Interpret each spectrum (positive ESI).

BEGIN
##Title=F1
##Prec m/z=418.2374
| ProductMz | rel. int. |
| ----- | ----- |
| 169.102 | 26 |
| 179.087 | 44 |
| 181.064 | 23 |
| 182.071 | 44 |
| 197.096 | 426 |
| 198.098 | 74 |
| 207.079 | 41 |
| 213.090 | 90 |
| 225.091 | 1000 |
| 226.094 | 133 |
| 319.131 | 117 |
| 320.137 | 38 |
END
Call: Best ion formula, uncertain: C27H32NO3+. Retention time: 4.4 min.
Fragment ions: 319.131: C21H19O3+ loss of C6H13N; 225.091: C15H13O2+ loss of C12H19NO; 213.090: C14H13O2+; 197.096: C14H13O+

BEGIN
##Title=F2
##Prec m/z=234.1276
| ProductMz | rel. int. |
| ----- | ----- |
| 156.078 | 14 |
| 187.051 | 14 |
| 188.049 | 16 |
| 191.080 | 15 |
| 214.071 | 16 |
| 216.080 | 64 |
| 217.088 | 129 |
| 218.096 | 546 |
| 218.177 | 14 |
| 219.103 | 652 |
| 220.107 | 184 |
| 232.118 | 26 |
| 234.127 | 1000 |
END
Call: Best ion formula, uncertain: C17H16N+. This spectrum alone may not be enough to confirm it. Retention time: 4.4 min.
Fragment ions: 234.127: C17H16N+ (precursor); 219.103: C16H13N+•; 218.096: C16H12N+ loss of CH4

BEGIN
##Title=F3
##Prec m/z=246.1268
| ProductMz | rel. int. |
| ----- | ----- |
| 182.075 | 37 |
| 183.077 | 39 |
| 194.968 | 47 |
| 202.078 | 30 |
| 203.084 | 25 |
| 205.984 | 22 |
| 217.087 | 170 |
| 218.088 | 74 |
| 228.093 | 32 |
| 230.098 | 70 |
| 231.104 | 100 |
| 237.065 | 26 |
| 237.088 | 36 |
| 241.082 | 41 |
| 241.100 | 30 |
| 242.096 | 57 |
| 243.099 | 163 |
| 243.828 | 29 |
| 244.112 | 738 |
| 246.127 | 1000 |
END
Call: Best ion formula, uncertain: C18H16N+. A better scan would help confirm this. Retention time: 4.4 min.

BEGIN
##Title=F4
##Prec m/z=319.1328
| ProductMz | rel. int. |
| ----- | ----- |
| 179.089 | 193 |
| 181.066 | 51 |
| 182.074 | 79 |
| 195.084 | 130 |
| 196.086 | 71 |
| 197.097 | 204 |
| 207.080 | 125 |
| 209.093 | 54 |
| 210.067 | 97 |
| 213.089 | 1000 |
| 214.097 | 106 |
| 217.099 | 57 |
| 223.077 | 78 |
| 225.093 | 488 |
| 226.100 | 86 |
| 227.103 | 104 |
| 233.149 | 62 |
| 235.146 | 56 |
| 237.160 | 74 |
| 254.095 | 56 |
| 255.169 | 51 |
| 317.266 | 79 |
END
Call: Best ion formula, uncertain: C21H19O3+. Much of the strong signal is not assigned to this ion. Retention time: 4.5 min.

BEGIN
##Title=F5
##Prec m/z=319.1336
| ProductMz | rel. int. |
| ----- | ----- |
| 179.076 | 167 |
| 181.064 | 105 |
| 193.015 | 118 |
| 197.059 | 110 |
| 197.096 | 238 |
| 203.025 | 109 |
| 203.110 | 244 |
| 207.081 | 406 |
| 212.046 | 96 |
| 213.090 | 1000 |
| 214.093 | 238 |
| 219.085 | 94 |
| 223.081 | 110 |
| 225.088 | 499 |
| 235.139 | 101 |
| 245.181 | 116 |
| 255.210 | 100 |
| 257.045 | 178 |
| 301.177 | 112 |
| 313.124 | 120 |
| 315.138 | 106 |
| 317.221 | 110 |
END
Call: Best ion formula, uncertain: C21H19O3+. A better scan would help confirm this. Much of the strong signal is not assigned to this ion. Retention time: 4.5 min.

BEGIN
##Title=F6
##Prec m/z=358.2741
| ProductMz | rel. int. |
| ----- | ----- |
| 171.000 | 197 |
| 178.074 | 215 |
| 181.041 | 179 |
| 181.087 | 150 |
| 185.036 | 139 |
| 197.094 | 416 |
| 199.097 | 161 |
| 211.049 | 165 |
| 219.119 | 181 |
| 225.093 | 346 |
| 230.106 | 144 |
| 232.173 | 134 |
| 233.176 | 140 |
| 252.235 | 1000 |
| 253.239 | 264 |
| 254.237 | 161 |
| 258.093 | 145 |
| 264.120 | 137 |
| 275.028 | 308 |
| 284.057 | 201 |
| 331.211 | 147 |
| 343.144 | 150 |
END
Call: Best ion formula, uncertain: C23H36NO2+. A better scan would help confirm this. Much of the strong signal is not assigned to this ion. Retention time: 4.6 min.

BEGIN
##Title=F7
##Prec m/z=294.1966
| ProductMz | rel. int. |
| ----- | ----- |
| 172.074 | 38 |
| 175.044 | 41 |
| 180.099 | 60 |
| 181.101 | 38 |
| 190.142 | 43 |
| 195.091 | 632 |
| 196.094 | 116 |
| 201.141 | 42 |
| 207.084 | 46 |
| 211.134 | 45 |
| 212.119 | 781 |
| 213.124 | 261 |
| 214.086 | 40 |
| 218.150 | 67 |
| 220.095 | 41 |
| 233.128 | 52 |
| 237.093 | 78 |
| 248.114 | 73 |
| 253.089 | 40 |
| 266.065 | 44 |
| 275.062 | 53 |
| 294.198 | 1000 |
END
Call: The ion is C19H24N3+. A better scan would help confirm this. Retention time: 4.7 min.

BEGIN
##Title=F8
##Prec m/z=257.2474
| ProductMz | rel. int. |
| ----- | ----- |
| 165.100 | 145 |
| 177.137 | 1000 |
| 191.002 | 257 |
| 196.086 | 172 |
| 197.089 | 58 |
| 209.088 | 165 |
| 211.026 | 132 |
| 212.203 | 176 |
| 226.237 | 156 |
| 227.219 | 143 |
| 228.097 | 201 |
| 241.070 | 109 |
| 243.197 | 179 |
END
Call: Best ion formula, uncertain: C16H33O2+. Much of the strong signal is not assigned to this ion. Retention time: 4.7 min.

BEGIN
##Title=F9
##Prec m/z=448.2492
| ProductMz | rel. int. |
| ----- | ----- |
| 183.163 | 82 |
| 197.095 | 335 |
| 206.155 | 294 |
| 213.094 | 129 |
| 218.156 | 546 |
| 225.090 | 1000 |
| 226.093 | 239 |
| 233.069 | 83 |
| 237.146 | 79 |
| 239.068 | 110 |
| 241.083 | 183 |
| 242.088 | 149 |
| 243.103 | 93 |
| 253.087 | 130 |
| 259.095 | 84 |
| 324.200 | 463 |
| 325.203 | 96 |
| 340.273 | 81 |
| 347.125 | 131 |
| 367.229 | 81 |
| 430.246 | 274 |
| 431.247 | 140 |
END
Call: Best ion formula, uncertain: C28H34NO4+. A better scan would help confirm this. Retention time: 4.8 min.

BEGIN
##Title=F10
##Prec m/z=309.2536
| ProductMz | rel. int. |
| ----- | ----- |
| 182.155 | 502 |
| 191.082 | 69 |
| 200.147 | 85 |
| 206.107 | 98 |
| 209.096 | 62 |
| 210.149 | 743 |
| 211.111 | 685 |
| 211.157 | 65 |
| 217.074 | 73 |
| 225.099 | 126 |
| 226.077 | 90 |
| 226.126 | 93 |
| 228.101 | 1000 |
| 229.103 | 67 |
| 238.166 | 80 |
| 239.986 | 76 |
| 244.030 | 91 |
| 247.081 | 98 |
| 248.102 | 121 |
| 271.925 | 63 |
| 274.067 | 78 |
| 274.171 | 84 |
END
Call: Best ion formula, uncertain: C18H33N2O2+. Much of the strong signal is not assigned to this ion. Retention time: 4.9 min.

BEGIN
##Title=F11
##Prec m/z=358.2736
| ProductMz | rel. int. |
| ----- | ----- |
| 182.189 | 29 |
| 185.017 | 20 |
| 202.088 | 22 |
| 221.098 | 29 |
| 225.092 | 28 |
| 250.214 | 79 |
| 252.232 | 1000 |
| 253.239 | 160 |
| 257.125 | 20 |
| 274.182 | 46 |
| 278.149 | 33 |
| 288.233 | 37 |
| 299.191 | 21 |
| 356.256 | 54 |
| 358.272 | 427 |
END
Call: Best ion formula, uncertain: C23H36NO2+. Likely class: Phenol ethers. Retention time: 4.9 min.
Fragment ions: 358.272: C23H36NO2+ (precursor); 252.232: C16H30NO+ loss of C7H6O

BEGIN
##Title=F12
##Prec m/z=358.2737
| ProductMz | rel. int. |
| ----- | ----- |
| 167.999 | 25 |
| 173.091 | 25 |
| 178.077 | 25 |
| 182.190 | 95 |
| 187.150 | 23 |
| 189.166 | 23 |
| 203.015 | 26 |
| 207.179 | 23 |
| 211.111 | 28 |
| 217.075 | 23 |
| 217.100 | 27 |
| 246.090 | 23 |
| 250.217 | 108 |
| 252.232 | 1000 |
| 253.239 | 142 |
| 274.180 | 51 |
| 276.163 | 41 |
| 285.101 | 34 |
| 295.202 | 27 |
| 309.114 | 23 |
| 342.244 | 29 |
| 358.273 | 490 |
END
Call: Best ion formula, uncertain: C23H36NO2+. Retention time: 4.9 min.
Fragment ions: 358.273: C23H36NO2+ (precursor); 274.180: C17H24NO2+ loss of C6H12; 252.232: C16H30NO+ loss of C7H6O; 250.217: C16H28NO+ loss of C7H8O; 182.190: C12H24N+ loss of C11H12O2

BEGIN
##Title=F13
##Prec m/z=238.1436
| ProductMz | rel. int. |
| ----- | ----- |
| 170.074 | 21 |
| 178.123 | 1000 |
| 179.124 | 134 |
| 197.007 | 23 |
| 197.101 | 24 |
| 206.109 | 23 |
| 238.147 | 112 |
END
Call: Ion C13H20NO3+, likely [M+H]+ of C13H19NO3; structure open. Retention time: 4.9 min.
Fragment ions: 178.123: C11H16NO+ loss of C2H4O2

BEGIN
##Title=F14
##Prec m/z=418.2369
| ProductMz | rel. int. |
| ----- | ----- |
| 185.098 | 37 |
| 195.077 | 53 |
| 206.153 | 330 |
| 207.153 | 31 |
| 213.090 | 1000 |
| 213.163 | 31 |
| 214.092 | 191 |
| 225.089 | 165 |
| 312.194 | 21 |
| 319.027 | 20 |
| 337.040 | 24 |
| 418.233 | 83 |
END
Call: Ion C27H32NO3+, likely [M+H]+ of C27H31NO3; structure open. A better scan would help confirm this. Retention time: 4.9 min.
Fragment ions: 418.233: C27H32NO3+ (precursor); 213.090: C14H13O2+; 206.153: C13H20NO+
Candidates for C27H31NO3 [M+H]+, with the chance of each: COCc1ccc(C(Cc2ccncc2)c2ccc(OC)c(OC3CCCC3)c2)cc1, p=0.21; not listed, p=0.79

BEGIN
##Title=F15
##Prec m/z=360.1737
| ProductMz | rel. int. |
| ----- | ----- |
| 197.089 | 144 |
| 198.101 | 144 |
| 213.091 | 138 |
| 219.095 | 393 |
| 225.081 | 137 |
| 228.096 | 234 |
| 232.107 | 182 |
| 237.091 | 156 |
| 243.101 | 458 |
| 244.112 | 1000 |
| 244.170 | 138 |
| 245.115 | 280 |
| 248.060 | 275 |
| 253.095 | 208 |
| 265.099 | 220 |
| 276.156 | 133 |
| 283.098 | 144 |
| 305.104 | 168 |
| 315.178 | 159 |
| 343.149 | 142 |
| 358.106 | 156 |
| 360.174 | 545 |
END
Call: Candidate ion formulas, none certain: C19H26N3O2S+, score 0.88. The first would be C19H25N3O2S as [M+H]+. Under C19H26N3O2S+: fragments: 265.099 C13H17N2O2S+, 244.170 C16H22NO+, 237.091 C16H13O2+, 219.095 C12H15N2S+, 213.091 C14H13O2+. Retention time: 5.0 min.

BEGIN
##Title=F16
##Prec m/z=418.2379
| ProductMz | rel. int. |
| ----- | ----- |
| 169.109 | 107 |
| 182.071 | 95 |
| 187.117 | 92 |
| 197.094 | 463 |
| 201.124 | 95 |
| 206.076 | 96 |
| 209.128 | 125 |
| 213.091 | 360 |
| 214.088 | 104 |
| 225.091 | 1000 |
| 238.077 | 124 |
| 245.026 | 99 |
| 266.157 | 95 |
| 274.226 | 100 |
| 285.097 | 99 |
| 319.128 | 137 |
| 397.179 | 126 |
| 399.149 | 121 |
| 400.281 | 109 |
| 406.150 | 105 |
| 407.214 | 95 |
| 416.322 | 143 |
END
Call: Best ion formula, uncertain: C27H32NO3+. Retention time: 5.0 min.

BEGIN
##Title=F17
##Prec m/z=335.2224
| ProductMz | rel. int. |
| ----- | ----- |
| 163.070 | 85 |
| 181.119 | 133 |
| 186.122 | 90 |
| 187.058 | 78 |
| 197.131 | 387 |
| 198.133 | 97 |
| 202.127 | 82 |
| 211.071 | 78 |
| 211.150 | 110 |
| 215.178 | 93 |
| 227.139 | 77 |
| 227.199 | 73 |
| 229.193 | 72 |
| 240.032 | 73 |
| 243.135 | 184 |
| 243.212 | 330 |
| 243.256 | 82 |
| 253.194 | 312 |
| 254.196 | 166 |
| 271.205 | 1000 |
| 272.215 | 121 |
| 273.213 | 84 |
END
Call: Best ion formula, uncertain: C20H31O4+. Retention time: 5.0 min.

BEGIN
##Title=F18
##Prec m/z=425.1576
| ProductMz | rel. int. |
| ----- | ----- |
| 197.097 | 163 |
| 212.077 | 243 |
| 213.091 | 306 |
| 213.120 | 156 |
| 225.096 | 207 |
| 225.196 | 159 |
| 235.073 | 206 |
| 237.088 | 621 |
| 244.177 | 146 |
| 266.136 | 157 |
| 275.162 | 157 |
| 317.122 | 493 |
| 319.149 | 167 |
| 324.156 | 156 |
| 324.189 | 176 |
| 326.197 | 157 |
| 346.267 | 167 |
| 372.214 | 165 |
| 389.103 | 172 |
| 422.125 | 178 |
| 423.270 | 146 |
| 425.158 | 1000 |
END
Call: Best ion formula, uncertain: C22H26NaO7+. A better scan would help confirm this. Retention time: 5.1 min.

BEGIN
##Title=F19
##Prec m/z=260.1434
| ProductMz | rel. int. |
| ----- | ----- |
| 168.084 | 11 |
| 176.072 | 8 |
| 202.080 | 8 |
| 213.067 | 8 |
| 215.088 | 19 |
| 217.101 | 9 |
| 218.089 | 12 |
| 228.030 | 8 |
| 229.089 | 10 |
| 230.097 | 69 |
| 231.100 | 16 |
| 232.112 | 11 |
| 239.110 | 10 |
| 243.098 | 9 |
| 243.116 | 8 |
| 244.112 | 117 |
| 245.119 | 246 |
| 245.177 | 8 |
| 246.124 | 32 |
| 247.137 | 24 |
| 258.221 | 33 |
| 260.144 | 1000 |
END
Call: Candidate ion formulas, none certain: C19H18N+, score 0.92. The first would be C19H17N as [M+H]+. Under C19H18N+: fragments: 244.112 C18H14N+, 232.112 C17H14N+, 230.097 C17H12N+. Retention time: 5.1 min.

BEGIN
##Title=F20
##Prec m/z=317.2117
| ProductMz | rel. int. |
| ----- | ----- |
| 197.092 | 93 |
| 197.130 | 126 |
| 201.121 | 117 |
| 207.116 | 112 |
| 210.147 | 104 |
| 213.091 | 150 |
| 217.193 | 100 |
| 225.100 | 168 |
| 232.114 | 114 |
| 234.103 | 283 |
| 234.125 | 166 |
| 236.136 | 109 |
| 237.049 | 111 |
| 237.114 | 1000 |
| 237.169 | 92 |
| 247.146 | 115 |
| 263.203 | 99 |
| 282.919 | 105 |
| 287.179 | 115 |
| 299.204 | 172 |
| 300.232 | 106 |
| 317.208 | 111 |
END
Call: Best ion formula, uncertain: C20H29O3+. A better scan would help confirm this. Much of the strong signal is not assigned to this ion. Retention time: 5.2 min.

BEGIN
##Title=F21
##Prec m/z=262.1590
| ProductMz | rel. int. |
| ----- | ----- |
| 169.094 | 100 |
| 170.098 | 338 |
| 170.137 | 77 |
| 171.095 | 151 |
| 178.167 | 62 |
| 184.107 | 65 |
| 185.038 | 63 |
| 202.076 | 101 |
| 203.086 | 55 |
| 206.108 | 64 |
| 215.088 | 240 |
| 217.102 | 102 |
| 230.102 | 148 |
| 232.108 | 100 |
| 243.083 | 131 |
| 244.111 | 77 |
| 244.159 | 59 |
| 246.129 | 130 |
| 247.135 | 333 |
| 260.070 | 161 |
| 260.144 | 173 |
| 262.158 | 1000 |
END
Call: Best ion formula, uncertain: C19H20N+. Retention time: 5.2 min.

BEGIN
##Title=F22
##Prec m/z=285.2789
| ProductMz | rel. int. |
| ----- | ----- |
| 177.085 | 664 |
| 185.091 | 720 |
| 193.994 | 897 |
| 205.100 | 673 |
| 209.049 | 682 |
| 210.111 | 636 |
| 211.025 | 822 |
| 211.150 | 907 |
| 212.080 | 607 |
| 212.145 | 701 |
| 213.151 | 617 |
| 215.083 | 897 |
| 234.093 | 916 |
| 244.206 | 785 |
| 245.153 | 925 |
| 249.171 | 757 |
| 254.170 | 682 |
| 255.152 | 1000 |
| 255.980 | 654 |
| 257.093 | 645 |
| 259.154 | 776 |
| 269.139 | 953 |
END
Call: Best ion formula, uncertain: C18H37O2+. Retention time: 5.2 min.

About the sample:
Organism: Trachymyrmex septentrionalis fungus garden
MS platform: maXis
Sample metadata: material: fungus garden; extract: dichloromethane/methanol; method: C18 reversed phase, ESI, maXis Q-TOF
Study: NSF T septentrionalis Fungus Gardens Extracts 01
